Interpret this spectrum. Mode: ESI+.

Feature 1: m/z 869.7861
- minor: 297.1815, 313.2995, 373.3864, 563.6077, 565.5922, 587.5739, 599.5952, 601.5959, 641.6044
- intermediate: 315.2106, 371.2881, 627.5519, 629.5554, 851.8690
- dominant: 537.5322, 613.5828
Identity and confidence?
Ion formula C57H105O5+; adduct and structure open. A better scan would help confirm this. RT = 4325 s

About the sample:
Sample origin: Homo sapiens
Instrument: LTQ Orbitrap Velos
Study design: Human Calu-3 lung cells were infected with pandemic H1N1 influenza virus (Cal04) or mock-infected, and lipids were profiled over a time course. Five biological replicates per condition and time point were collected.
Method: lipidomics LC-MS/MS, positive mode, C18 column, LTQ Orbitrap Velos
Material: cultured lung cells, lipid extract
Treatment: pandemic H1N1 influenza virus (Cal04)
Strain: Calu-3
Time: 12 h
Extract: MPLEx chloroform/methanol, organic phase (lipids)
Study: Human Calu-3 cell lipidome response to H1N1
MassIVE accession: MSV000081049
